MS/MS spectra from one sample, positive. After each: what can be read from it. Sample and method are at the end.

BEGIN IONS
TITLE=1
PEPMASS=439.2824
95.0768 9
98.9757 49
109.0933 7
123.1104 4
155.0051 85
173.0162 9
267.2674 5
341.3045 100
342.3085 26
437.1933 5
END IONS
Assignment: Likely the lipid LPA 18:0 (C21H43O7P, [M+H]+). Elutes at 8.5 min.

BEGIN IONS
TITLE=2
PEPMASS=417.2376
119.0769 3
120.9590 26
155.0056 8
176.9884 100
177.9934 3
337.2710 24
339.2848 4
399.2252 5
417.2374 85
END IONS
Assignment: Ion C19H39NaO6P+, likely [M+Na]+ of C19H39O6P; structure open. Elutes at 7.8 min.

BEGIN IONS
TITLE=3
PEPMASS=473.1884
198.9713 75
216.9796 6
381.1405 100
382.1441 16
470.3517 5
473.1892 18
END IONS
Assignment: Formula candidates: C19H29N4O10+ 0.11. Elutes at 6.0 min.

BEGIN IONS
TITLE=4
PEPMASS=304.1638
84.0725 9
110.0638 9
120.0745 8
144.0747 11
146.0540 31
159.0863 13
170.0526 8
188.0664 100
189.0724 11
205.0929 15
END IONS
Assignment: Ion formula probably C16H22N3O3+. This scan alone may not settle the call. Some main peaks are unassigned, so the spectrum may be mixed. Elutes at 3.8 min.

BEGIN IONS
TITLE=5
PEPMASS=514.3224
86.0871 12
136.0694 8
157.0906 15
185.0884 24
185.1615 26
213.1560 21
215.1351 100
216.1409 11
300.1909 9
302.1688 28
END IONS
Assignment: Ion formula probably C23H48NO11+. The call may need more than this one scan. Some main peaks are unassigned, so the spectrum may be mixed. Elutes at 3.9 min.

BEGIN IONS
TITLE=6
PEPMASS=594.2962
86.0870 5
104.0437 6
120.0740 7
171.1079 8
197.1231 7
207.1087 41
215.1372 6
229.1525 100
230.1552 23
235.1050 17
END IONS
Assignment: Ion formula probably C28H44N5O7S+. (p = 0.56). Elutes at 4.4 min.
Peak assignments: m/z 207.1087 C6H15N4O4+

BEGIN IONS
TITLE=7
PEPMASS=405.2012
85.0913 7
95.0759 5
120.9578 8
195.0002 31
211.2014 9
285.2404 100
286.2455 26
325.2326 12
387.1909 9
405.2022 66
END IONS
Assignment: The ion is C17H35NaO7P+. Elutes at 6.8 min.

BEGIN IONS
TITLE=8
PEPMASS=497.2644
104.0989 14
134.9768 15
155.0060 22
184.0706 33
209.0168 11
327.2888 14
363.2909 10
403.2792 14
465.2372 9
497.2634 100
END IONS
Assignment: Losses from the precursor: CH4O to 465.2372. Elutes at 8.2 min.

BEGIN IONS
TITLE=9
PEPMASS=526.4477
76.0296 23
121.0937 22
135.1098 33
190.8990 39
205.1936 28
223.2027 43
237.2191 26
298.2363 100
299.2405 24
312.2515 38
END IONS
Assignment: The ion is C31H60NO5+. This scan alone may not settle the call. Elutes at 10.0 min.

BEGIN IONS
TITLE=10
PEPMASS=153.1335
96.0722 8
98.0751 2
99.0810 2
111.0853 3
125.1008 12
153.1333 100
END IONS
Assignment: Losses from the precursor: C3H6 to 111.0853. Elutes at 11.6 min.

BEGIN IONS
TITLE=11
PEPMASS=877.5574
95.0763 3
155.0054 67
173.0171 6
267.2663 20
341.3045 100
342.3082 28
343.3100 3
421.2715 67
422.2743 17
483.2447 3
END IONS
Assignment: Ion formula probably C42H87O14P2+. Class: Glycerophospholipids. Another ion of the same compound would help confirm this. (p = 0.85). Elutes at 8.5 min.
Peak assignments: m/z 341.3045 C21H41O3+

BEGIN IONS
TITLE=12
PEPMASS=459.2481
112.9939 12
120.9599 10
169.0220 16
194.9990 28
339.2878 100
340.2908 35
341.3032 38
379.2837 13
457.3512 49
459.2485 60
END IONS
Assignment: Ion C21H41NaO7P+, likely [M+Na]+ of C21H41O7P; structure open. Elutes at 8.3 min.

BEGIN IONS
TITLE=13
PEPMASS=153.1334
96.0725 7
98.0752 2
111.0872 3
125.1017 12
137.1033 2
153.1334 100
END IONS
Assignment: Losses from the precursor: C2H4 to 125.1017, C3H6 to 111.0872. Elutes at 12.1 min.

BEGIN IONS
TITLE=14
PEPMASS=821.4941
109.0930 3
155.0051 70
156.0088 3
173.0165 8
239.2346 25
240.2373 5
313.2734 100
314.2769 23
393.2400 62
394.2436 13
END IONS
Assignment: Ion formula probably C38H79O14P2+. (p = 0.87). Elutes at 7.6 min.
Peak assignments: m/z 393.2400 C19H38O6P+ | m/z 313.2734 C19H37O3+

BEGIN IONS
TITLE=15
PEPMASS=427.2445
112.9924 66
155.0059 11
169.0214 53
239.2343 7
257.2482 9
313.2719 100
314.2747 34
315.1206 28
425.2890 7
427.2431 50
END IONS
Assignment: Ion formula probably C19H40O8P+. Some main peaks are unassigned, so the spectrum may be mixed. Elutes at 8.3 min.

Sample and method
Organism: Kyphosus vaigiensis
Mass spectrometer: maXis
Preparation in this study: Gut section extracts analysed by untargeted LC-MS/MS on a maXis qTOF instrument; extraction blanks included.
Material: hindgut
Setting: farmed
Treatment: Sargassum diet
Dataset: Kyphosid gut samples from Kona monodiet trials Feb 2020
